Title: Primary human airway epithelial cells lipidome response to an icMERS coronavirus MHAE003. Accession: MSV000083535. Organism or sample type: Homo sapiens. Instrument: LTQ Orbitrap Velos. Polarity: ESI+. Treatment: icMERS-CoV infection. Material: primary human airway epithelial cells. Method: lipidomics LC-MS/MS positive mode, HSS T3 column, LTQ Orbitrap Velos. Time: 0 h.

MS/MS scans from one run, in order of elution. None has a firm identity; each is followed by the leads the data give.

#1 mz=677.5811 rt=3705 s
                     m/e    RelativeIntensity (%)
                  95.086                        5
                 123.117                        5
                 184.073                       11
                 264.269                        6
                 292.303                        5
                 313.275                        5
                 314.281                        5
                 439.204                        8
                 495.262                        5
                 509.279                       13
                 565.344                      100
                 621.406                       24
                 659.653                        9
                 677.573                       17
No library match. No confident formula. Low-mass fragments fit 123.117 C9H15+, 95.086 C7H11+.

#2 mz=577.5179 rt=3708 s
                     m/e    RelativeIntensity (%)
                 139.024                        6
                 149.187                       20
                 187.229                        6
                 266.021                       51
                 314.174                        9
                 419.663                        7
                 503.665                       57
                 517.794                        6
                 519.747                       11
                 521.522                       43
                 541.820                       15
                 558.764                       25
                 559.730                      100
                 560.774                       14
Reads as inorganic or metal-containing ion.

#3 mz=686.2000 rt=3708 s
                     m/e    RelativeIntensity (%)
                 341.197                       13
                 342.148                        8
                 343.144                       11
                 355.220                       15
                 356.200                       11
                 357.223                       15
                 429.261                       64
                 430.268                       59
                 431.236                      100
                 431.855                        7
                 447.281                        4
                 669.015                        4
Reads as siloxane background ion. This scan alone may not settle the call.

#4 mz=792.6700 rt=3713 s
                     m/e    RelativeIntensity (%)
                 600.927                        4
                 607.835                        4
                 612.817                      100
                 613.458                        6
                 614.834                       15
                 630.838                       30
Composition C48H90NO7+; not identified further. This scan alone may not settle the call. Much of the strong signal is not assigned to this ion.

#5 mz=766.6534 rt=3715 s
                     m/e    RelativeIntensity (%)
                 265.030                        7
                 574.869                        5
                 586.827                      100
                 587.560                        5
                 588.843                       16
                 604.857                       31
Composition C46H88NO7+; not identified further. This scan alone may not settle the call. Much of the strong signal is not assigned to this ion.

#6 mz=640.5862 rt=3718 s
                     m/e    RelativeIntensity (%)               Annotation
                 264.268                       43               C18H34N+
                 266.284                       22               C18H36N+
                 283.263                       14              C18H35O2+
                 284.294                       29              C18H38NO+
                 292.300                      100               C20H38N+
                 296.330                       13               C20H42N+
                 311.293                        5              C20H39O2+
                 312.299                        7
                 356.354                        8             C22H46NO2+
                 412.414                       40             C26H54NO2+
                 468.476                        5             C30H62NO2+
                 482.494                        4             C31H64NO2+
                 604.596                        7
                 622.608                       61
Tentatively the lipid Cer 39:1;O4 (C39H77NO5, [M+H]+).

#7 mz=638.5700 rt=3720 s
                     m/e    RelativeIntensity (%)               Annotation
                 264.268                       14               C18H34N+
                 265.254                       17               C18H33O+
                 266.285                       16               C18H36N+
                 282.279                       13              C18H36NO+
                 283.263                       48              C18H35O2+
                 284.294                       41              C18H38NO+
                 300.289                       33             C18H38NO2+
                 301.293                       19
                 311.294                       50              C20H39O2+
                 352.393                       11               C24H50N+
                 619.620                       11
                 619.691                       13
                 620.582                      100
                 620.653                       75
Ion formula probably C39H76NO5+.

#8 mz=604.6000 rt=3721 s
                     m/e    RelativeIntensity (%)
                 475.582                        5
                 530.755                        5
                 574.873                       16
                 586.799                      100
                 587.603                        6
Composition C40H78NO2+; not identified further. This scan alone may not settle the call. Much of the strong signal is not assigned to this ion.

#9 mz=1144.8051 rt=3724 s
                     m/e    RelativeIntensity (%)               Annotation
                 252.268                       12               C17H34N+
                 264.268                      100               C18H34N+
                 280.299                        5               C19H38N+
                 282.279                       14              C18H36NO+
                 292.300                       50               C20H38N+
                 310.310                        6              C20H40NO+
                 628.637                        4
                 640.639                        7              C44H82NO+
                 642.654                        8              C44H84NO+
                 658.649                        9             C44H84NO2+
Ion formula probably C62H114NO17+.

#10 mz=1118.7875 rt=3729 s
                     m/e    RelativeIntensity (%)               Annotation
                 252.268                       13               C17H34N+
                 264.268                      100               C18H34N+
                 282.279                       12              C18H36NO+
                 292.299                        8               C20H38N+
                 614.622                        6
                 616.637                        7              C42H82NO+
                 632.632                        7             C42H82NO2+
Tentatively CCCCCCCCCCCCCC=CC(O)C(COC1OC(CO)C(OC2OC(CO)C(OC3OC(CO)C(O)C(O)C3O)C(O)C2O)C(O)C1O)NC(=O)CCCCCCCCCCCCCCCCCCCCCCC or a related isomer (C60H113NO18, [M+H-H2O]+). Class: Sphingolipids.
Chance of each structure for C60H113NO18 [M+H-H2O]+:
  CCCCCCCCCCCCCC=CC(O)C(COC1OC(CO)C(OC2OC(CO)C(OC3OC(CO)C(O)C(O)C3O)C(O)C2O)C(O)C1O)NC(=O)CCCCCCCCCCCCCCCCCCCCCCC, p=0.25
  CCCCCCCCCCCCCC=CC(O)C(COC1OC(CO)C(O)C(OC2OC(CO)C(O)C(O)C2O)C1OC1OC(CO)C(O)C(O)C1O)NC(=O)CCCCCCCCCCCCCCCCCCCCCCC, p=0.07
  CCCCCCCCCCCCCC=CC(O)C(COC1OC(COC2OC(CO)C(OC3OC(CO)C(O)C(O)C3O)C(O)C2O)C(O)C(O)C1O)NC(=O)CCCCCCCCCCCCCCCCCCCCCCC, p=0.06
  iGb3Cer d18:1/24:0, CCCCCCCCCCCCCC=CC(O)C(COC1OC(CO)C(OC2OC(CO)C(O)C(OC3OC(CO)C(O)C(O)C3O)C2O)C(O)C1O)NC(=O)CCCCCCCCCCCCCCCCCCCCCCC, p=0.06
  other, p=0.56

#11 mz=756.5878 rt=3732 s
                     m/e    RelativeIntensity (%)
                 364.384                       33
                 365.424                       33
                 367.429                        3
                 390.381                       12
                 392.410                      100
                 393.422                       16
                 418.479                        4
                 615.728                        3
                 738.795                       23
Composition C43H83NO7P+; not identified further. This scan alone may not settle the call. Much of the strong signal is not assigned to this ion.

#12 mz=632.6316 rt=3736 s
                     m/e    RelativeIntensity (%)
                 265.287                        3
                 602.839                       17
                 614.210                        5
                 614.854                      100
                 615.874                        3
Reads as inorganic or metal-containing ion.

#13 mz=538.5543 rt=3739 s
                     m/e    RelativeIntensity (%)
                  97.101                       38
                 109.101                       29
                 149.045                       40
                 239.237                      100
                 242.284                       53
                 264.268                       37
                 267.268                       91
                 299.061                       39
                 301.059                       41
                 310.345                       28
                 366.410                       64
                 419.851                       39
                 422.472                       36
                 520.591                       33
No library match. No confident formula. Low-mass fragments fit 109.101 C8H13+, 97.101 C7H13+.

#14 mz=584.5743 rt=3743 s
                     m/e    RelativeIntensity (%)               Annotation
                 236.237                       21               C16H30N+
                 264.268                      100               C18H34N+
                 584.577                       38              precursor
Ion formula probably C40H74NO+.

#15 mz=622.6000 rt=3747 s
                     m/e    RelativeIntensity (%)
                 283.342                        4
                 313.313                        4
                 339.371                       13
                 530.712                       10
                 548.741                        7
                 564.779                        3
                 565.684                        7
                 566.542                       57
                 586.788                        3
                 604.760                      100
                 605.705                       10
Reads as inorganic or metal-containing ion.
